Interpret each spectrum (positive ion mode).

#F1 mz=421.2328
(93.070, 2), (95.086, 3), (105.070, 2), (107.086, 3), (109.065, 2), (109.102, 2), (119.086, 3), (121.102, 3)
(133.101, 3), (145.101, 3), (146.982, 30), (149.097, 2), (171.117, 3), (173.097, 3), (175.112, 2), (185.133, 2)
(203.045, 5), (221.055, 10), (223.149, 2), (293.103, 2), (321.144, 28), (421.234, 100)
[M+Na]+ of C18H39O7P, probably Tri(butoxyethyl)phosphate, CCCCOCCOP(=O)(OCCOCCCC)OCCOCCCC. Class: Organic phosphoric acids and derivatives. (p = 0.78). Retention time: 10.4 min.
Peaks:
93.070: C7H9+
95.086: C7H11+
105.070: C8H9+
107.086: C8H11+
109.065: C7H9O+
109.102: C8H13+
119.086: C9H11+
121.102: C9H13+
133.101: C10H13+
145.101: C11H13+
146.982: C2H5NaO4P+
149.097: C10H13O+
171.117: C13H15+
173.097: C12H13O+
175.112: C12H15O+
185.133: C14H17+
203.045: C6H13NaO4P+
221.055: C6H15NaO5P+
223.149: C17H19+ loss of CH20NaO7P
321.144: C12H27NaO6P+ loss of C6H12O
421.234: C18H39NaO7P+ (precursor)
Ranked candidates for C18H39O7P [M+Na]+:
0.78 Tri(butoxyethyl)phosphate, CCCCOCCOP(=O)(OCCOCCCC)OCCOCCCC
0.06 tris[2-(2-methylpropoxy)ethyl] phosphate, CC(C)COCCOP(=O)(OCCOCC(C)C)OCCOCC(C)C
0.16 other

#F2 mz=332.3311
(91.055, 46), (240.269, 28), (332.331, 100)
Tentatively Benzyl-dimethyl-tetradecylammonium, CCCCCCCCCCCCCC[N+](C)(C)Cc1ccccc1 or a related isomer (C23H42N, [M]+). Class: Benzene and substituted derivatives. (p = 0.64). Retention time: 10.4 min.
Peaks:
91.055: C7H7+
240.269: C16H34N+ loss of C7H8
332.331: C23H42N+ (precursor)
Ranked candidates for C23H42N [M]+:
0.32 Benzyl-dimethyl-tetradecylammonium, CCCCCCCCCCCCCC[N+](C)(C)Cc1ccccc1
0.68 other

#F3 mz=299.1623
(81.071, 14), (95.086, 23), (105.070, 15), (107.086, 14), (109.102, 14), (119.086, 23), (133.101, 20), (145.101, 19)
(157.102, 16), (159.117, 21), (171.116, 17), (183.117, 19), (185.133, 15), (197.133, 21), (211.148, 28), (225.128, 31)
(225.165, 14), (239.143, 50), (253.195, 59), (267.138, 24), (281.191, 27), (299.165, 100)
Composition C19H23O3+; not identified further. (p = 0.99). Retention time: 10.4 min.
Peaks:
81.071: C6H9+
95.086: C7H11+
105.070: C8H9+ loss of C11H14O3
107.086: C8H11+ loss of C11H12O3
109.102: C8H13+ loss of C11H10O3
119.086: C9H11+ loss of C10H12O3
133.101: C10H13+ loss of C9H10O3
145.101: C11H13+ loss of C8H10O3
157.102: C12H13+ loss of C7H10O3
159.117: C12H15+ loss of C7H8O3
183.117: C14H15+ loss of C5H8O3
185.133: C14H17+ loss of C5H6O3
197.133: C15H17+ loss of C4H6O3
211.148: C16H19+ loss of C3H4O3
225.128: C16H17O+ loss of C3H6O2
225.165: C17H21+ loss of C2H2O3
239.143: C17H19O+ loss of C2H4O2
267.138: C18H19O2+ loss of CH4O
299.165: C19H23O3+ (precursor)

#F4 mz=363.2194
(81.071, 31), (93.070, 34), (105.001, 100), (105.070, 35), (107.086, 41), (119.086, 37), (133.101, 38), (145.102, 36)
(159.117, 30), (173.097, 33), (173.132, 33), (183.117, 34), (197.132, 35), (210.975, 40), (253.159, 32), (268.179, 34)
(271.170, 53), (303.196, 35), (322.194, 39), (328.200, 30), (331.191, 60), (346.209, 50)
Composition C18H35O5S+; not identified further. Class: Carboxylic acids and derivatives. A better scan would help confirm this. (p = 0.95). Retention time: 10.4 min.
Peaks:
81.071: C6H9+
93.070: C7H9+
105.001: C3H5O2S+
105.070: C8H9+
107.086: C8H11+
119.086: C9H11+
133.101: C10H13+
145.102: C11H13+
159.117: C12H15+
173.097: C12H13O+ loss of C6H22O4S
173.132: C13H17+ loss of C5H18O5S
183.117: C14H15+ loss of C4H20O5S
197.132: C15H17+ loss of C3H18O5S

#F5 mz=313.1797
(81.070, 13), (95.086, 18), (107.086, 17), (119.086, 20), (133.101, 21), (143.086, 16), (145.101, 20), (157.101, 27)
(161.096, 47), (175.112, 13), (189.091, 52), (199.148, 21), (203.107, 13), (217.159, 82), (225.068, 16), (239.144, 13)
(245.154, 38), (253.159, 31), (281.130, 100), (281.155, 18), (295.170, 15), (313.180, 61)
Composition C20H25O3+; not identified further. (p = 0.94). Retention time: 10.5 min.
Peaks:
81.070: C6H9+
95.086: C7H11+
107.086: C8H11+
119.086: C9H11+ loss of C11H14O3
133.101: C10H13+ loss of C10H12O3
143.086: C11H11+ loss of C9H14O3
145.101: C11H13+ loss of C9H12O3
157.101: C12H13+ loss of C8H12O3
161.096: C11H13O+ loss of C9H12O2
175.112: C12H15O+ loss of C8H10O2
189.091: C12H13O2+ loss of C8H12O
199.148: C15H19+ loss of C5H6O3
203.107: C13H15O2+ loss of C7H10O
217.159: C15H21O+ loss of C5H4O2
239.144: C17H19O+ loss of C3H6O2
245.154: C16H21O2+ loss of C4H4O
253.159: C18H21O+ loss of C2H4O2
281.155: C19H21O2+ loss of CH4O
295.170: C20H23O2+ loss of H2O
313.180: C20H25O3+ (precursor)

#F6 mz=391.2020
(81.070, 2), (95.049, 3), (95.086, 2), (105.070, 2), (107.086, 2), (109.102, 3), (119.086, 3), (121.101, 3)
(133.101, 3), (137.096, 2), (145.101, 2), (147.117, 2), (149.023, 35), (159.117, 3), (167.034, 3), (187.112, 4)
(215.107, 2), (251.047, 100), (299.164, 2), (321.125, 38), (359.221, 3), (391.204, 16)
Likely formula C22H31O4P ([M+H]+, ion C22H32O4P+). Class: Organic phosphoric acids and derivatives. (p = 0.96). Retention time: 10.5 min.
Peaks:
251.047: C12H12O4P+ loss of C10H20
321.125: C17H22O4P+ loss of C5H10
391.204: C22H32O4P+ (precursor)
Ranked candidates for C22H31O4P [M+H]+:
0.11 bis[4-(2-methylbutan-2-yl)phenyl] hydrogen phosphate, CCC(C)(C)c1ccc(OP(=O)(O)Oc2ccc(C(C)(C)CC)cc2)cc1
0.89 other

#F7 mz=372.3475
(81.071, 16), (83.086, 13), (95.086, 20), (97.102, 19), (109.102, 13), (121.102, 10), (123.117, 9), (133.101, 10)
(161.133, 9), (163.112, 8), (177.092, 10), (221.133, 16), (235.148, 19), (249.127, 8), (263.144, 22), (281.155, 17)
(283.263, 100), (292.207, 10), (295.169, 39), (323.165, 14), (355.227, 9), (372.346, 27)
Ion formula probably C22H46NO3+. (p = 0.89). Retention time: 10.5 min.
Peaks:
81.071: C6H9+
83.086: C6H11+
95.086: C7H11+
97.102: C7H13+
109.102: C8H13+
121.102: C9H13+
123.117: C9H15+
133.101: C10H13+
161.133: C12H17+
163.112: C11H15O+
283.263: C18H35O2+ loss of C4H11NO
372.346: C22H46NO3+ (precursor)

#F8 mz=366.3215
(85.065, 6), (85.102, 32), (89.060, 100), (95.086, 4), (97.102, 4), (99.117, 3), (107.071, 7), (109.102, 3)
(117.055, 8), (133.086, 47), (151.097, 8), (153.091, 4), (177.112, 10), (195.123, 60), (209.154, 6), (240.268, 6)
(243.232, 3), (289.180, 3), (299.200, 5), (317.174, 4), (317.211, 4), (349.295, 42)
Tentatively 2-[2-[2-(2-undecoxyethoxy)ethoxy]ethoxy]ethanol, CCCCCCCCCCCOCCOCCOCCOCCO or a related isomer (C19H40O5, [M+NH4]+). Class: Organooxygen compounds. (p = 0.51). Retention time: 10.5 min.
Peaks:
85.065: C5H9O+
85.102: C6H13+
107.071: C4H11O3+
117.055: C5H9O3+
151.097: C6H15O4+
195.123: C8H19O5+ loss of C11H25N
349.295: C19H41O5+ loss of NH3
Ranked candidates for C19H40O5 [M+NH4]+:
0.27 2-[2-[2-(2-undecoxyethoxy)ethoxy]ethoxy]ethanol, CCCCCCCCCCCOCCOCCOCCOCCO
0.73 other

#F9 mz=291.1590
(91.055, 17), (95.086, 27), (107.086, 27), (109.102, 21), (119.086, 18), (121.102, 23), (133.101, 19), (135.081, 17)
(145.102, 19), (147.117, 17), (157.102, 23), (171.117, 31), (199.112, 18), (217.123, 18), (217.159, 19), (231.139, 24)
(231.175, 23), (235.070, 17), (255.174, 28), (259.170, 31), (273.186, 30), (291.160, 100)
Ion formula probably C17H23O4+. (p = 0.88). Retention time: 10.5 min.
Peaks:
91.055: C7H7+
95.086: C7H11+ loss of C10H12O4
107.086: C8H11+ loss of C9H12O4
109.102: C8H13+ loss of C9H10O4
119.086: C9H11+ loss of C8H12O4
121.102: C9H13+ loss of C8H10O4
133.101: C10H13+ loss of C7H10O4
135.081: C9H11O+ loss of C8H12O3
145.102: C11H13+ loss of C6H10O4
147.117: C11H15+ loss of C6H8O4
157.102: C12H13+ loss of C5H10O4
171.117: C13H15+ loss of C4H8O4
199.112: C14H15O+ loss of C3H8O3
217.123: C14H17O2+ loss of C3H6O2
217.159: C15H21O+ loss of C2H2O3
231.139: C15H19O2+ loss of C2H4O2
291.160: C17H23O4+ (precursor)

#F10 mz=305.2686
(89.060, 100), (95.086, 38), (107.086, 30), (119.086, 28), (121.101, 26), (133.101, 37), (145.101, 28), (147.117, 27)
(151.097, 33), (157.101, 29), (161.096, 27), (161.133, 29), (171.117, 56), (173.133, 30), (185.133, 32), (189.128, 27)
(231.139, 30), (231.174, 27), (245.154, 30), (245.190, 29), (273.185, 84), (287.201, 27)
Composition C17H37O4+; not identified further. A better scan would help confirm this. Retention time: 10.5 min.

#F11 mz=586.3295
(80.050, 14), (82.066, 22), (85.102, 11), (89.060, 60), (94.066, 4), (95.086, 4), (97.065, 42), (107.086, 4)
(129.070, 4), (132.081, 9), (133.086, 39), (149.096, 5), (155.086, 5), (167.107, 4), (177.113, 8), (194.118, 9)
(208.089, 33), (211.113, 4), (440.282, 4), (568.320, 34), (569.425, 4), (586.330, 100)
Losses from the precursor: H2O to 568.320. Small ions: 155.086 C12H11+, 133.086 C6H13O3+, 132.081 C9H10N+, 129.070 C10H9+, 107.086 C8H11+, 97.065 C6H9O+, 95.086 C7H11+, 94.066 C6H8N+, 89.060 C4H9O2+, 85.102 C6H13+, 82.066 C5H8N+, 80.050 C5H6N+. Often a marker: 133.086 (polyethylene glycol unit), 89.060 (polyethylene glycol unit); isomers are possible. No formula scored well. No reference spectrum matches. Retention time: 10.6 min.

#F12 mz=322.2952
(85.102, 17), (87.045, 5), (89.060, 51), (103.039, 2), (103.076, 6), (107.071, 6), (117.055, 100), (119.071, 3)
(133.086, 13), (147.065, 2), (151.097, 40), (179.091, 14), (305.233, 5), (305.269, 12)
Tentatively 2-[2-(2-undecoxyethoxy)ethoxy]ethanol, CCCCCCCCCCCOCCOCCOCCO or a related isomer (C17H36O4, [M+NH4]+). Class: Organooxygen compounds. (p = 0.52). Retention time: 10.6 min.
Peaks:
85.102: C6H13+
87.045: C4H7O2+
103.076: C5H11O2+
107.071: C4H11O3+
117.055: C5H9O3+
151.097: C6H15O4+ loss of C11H25N
305.269: C17H37O4+ loss of NH3
Ranked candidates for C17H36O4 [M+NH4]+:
0.35 2-[2-(2-undecoxyethoxy)ethoxy]ethanol, CCCCCCCCCCCOCCOCCOCCO
0.65 other

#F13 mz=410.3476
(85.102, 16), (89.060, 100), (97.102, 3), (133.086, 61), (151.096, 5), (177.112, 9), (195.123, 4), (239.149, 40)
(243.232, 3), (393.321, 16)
Tentatively 2-[2-[2-[2-(2-undecoxyethoxy)ethoxy]ethoxy]ethoxy]ethanol, CCCCCCCCCCCOCCOCCOCCOCCOCCO or a related isomer (C21H44O6, [M+NH4]+). Class: Organooxygen compounds. (p = 0.66). Retention time: 10.6 min.
Peaks:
85.102: C6H13+
151.096: C6H15O4+
195.123: C8H19O5+
239.149: C10H23O6+ loss of C11H25N
393.321: C21H45O6+ loss of NH3
Ranked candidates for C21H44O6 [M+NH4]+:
0.66 2-[2-[2-[2-(2-undecoxyethoxy)ethoxy]ethoxy]ethoxy]ethanol, CCCCCCCCCCCOCCOCCOCCOCCOCCO
0.05 CC(C)CCCCCCCCOCCOCCOCCOCCOCCO
0.29 other

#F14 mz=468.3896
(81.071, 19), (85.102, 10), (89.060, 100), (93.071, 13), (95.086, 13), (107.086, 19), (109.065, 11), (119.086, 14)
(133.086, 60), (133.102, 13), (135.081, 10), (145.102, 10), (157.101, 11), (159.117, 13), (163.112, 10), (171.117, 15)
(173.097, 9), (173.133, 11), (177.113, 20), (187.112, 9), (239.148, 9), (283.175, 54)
Ion formula probably C24H54NO7+. (p = 0.57). Retention time: 10.6 min.
Peaks:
81.071: C6H9+
85.102: C6H13+
93.071: C7H9+
95.086: C7H11+
107.086: C8H11+
109.065: C7H9O+
119.086: C9H11+
133.102: C10H13+
135.081: C9H11O+
145.102: C11H13+
157.101: C12H13+
159.117: C12H15+
163.112: C11H15O+
171.117: C13H15+
173.097: C12H13O+
173.133: C13H17+
187.112: C13H15O+
Ranked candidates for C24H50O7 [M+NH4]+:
0.18 Hexaethylene glycol monododecyl ether, CCCCCCCCCCCCOCCOCCOCCOCCOCCOCCO
0.82 other

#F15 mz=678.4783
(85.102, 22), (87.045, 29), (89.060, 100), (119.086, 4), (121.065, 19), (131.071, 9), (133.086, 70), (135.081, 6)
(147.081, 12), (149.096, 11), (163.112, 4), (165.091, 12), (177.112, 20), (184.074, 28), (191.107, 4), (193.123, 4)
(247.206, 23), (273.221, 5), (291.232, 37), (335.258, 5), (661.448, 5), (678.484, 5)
Tentatively CCCCCCCCCc1ccc(OCCOCCOCCOCCOCCOCCOCCOCCOCCOCCO)cc1 or a related isomer (C35H64O11, [M+NH4]+). (p = 0.52). Retention time: 10.6 min.
Peaks:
85.102: C6H13+
87.045: C4H7O2+
89.060: C4H9O2+
119.086: C9H11+
121.065: C8H9O+
131.071: C6H11O3+
133.086: C6H13O3+
135.081: C9H11O+
147.081: C10H11O+
149.096: C10H13O+
163.112: C11H15O+
165.091: C10H13O2+
177.112: C8H17O4+
184.074: C9H12O4+•
191.107: C12H15O2+
247.206: C17H27O+
291.232: C19H31O2+
335.258: C21H35O3+
678.484: C35H68NO11+ (precursor)
Ranked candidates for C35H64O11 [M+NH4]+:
0.18 CCCCCCCCCc1ccc(OCCOCCOCCOCCOCCOCCOCCOCCOCCOCCO)cc1
0.14 CCCCCCC(C)(C)c1ccc(OCCOCCOCCOCCOCCOCCOCCOCCOCCOCCO)cc1
0.06 CC(C)CC(C)CC(C)c1ccc(OCCOCCOCCOCCOCCOCCOCCOCCOCCOCCO)cc1
0.62 other

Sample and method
Source given for the study: environmental samples
Instrument: Q Exactive
Preparation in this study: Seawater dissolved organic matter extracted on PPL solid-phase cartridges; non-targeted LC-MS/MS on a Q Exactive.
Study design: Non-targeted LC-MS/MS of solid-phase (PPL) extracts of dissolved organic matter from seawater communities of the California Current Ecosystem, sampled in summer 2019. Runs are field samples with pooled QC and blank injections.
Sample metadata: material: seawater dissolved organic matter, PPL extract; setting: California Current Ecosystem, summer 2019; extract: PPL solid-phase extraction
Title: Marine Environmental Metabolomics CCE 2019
